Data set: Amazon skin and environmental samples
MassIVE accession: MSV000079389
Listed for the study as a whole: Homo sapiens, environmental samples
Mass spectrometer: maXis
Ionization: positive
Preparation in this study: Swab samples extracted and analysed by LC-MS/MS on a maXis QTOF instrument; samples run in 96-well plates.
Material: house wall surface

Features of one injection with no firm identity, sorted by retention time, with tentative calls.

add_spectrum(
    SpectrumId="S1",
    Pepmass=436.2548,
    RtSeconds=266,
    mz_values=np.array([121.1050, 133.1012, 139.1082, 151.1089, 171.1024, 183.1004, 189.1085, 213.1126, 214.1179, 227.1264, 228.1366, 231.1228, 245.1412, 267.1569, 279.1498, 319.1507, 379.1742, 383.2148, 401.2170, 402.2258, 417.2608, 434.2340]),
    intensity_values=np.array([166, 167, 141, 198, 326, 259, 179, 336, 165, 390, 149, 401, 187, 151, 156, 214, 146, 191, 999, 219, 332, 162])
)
Best ion formula, uncertain: C20H38NO9+. This ion alone may not settle the call.

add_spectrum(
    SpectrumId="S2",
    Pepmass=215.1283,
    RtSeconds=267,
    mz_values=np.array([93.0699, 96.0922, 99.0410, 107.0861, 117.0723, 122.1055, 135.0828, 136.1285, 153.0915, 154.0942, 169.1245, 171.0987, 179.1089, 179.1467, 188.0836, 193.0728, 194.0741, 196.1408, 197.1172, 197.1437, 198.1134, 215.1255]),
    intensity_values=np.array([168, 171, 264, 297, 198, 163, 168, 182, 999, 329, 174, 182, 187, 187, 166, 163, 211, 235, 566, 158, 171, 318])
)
The ion is C11H19O4+. Some main peaks are unassigned, so the spectrum may be mixed.

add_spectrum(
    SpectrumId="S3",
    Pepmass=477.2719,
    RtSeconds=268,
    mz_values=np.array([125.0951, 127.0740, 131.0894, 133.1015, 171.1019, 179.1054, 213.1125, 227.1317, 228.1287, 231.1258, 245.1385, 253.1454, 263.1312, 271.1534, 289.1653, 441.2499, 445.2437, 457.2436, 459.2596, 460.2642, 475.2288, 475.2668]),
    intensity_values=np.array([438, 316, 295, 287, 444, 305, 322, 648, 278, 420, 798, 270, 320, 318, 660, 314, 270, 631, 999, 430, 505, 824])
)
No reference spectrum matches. Formula: undetermined. Precursor loses H2O to 459.2596, CH4O to 445.2437, 2 H2O to 441.2499. Low-mass fragments fit 133.1015 C10H13+.

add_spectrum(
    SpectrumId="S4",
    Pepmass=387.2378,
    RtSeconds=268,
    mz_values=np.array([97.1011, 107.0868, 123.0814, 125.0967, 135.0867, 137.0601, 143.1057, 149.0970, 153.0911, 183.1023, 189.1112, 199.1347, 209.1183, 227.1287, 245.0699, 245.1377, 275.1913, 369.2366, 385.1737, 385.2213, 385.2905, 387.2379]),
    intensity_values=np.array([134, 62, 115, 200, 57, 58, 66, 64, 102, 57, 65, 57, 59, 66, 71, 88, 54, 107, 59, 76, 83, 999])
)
Best ion formula, uncertain: C20H35O7+. A better scan would help confirm this.

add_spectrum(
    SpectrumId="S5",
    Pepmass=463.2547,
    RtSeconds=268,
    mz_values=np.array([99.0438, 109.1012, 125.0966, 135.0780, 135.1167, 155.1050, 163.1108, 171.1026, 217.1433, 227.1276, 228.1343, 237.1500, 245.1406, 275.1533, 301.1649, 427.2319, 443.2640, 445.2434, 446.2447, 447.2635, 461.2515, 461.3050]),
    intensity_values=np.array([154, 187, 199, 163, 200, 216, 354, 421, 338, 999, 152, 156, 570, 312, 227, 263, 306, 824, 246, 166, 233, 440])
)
Best ion formula, uncertain: C22H39O10+.

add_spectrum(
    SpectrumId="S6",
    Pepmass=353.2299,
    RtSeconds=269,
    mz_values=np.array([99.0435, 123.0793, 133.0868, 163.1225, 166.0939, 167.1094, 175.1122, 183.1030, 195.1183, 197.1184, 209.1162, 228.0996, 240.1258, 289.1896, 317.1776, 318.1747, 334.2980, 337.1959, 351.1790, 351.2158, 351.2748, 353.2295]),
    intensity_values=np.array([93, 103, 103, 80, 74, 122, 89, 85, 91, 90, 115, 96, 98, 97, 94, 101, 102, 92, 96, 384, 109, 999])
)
Best ion formula, uncertain: C18H34NaO5+. This ion alone may not settle the call.

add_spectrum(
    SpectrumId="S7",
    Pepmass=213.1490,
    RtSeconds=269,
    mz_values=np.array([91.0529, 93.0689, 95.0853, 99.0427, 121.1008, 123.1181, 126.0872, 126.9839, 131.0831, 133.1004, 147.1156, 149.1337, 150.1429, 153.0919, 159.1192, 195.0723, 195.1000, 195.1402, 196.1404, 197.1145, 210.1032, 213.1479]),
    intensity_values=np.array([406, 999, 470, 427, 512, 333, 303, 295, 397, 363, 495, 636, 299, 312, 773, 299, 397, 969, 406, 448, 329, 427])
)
The ion is C12H21O3+.

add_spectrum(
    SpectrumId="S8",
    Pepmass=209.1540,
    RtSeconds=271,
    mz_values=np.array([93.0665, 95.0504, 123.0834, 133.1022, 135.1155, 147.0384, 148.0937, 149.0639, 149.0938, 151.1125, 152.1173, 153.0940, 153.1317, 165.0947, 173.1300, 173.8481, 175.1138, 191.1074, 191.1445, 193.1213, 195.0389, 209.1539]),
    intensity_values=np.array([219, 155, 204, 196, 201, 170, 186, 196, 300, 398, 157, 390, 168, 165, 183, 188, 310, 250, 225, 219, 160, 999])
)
The ion is C13H21O2+. Some main peaks are unassigned, so the spectrum may be mixed.

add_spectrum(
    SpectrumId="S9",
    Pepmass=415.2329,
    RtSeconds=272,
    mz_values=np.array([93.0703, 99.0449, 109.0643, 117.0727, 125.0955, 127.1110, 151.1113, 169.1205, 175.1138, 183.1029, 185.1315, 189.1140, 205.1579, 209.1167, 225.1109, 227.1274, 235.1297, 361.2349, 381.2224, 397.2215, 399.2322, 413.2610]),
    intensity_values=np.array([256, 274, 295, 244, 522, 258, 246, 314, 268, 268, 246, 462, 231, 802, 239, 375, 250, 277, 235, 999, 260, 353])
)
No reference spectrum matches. Formula: undetermined. Precursor loses H2O to 397.2215. Low-mass fragments fit 99.0449 C5H7O2+, 93.0703 C7H9+.

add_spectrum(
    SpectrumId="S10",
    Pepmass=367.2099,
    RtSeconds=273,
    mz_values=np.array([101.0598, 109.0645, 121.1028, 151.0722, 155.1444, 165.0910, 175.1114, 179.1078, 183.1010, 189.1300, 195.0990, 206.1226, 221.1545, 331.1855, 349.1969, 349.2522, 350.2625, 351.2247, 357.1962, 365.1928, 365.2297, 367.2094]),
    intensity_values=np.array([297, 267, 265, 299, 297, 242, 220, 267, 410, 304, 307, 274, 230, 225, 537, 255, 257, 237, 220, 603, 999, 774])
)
Best ion formula, uncertain: C20H31O6+. A better scan would help confirm this.

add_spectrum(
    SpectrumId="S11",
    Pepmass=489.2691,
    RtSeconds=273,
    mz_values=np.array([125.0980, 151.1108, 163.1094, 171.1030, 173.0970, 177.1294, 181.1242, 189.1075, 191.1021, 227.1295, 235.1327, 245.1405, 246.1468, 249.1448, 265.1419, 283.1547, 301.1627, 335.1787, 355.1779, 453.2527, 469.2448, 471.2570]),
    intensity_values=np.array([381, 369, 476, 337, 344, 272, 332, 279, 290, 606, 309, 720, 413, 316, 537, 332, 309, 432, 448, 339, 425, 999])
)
Best ion formula, uncertain: C24H41O10+. A better scan would help confirm this.

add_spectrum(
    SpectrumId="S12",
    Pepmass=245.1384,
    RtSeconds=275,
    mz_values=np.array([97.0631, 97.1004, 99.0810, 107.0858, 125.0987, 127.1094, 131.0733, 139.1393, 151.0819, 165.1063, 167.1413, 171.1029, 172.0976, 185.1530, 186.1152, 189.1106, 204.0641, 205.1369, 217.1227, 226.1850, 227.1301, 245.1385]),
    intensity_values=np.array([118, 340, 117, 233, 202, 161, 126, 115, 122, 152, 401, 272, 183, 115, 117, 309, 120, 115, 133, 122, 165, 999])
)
Best ion formula, uncertain: C12H21O5+. A better scan would help confirm this.

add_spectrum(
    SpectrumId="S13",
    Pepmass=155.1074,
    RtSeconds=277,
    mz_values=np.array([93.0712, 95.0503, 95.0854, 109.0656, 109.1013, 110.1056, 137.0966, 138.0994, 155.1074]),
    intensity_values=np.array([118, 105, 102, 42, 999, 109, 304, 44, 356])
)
C9H15O2+; most likely C9H14O2 as [M+H]+. No structure assigned. A better scan would help confirm this.
Structure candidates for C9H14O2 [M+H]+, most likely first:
0.30 4-methyl-2-propan-2-yl-2,3-dihydropyran-6-one, CC1=CC(=O)OC(C(C)C)C1
0.13 2-nonen-4-olide, CCCCCC1C=CC(=O)O1
0.03 2-butan-2-yl-2,3-dihydropyran-6-one, CCC(C)C1CC=CC(=O)O1
0.03 2-butyl-3-methyl-2H-furan-5-one, CCCCC1OC(=O)C=C1C
0.03 2-(3-methylcyclohexen-1-yl)acetic acid, CC1C=C(CC(=O)O)CCC1
0.48 something else
Peak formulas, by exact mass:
155.1074 C9H15O2+ precursor
137.0966 C9H13O+ (H2O lost)
109.1013 C8H13+ (CH2O2 lost)
109.0656 C7H9O+ (C2H6O lost)
95.0854 C7H11+ (C2H4O2 lost)

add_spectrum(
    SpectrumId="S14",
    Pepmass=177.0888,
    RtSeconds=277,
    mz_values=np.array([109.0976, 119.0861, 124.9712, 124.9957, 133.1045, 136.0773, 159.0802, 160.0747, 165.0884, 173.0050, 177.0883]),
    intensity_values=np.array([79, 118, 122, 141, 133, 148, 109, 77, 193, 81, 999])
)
The ion is C9H14NaO2+. This ion alone may not settle the call.

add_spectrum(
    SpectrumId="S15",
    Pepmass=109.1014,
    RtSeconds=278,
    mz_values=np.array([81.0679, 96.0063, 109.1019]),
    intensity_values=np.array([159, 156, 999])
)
Best ion formula, uncertain: C8H13+. Possibly formed in the source.
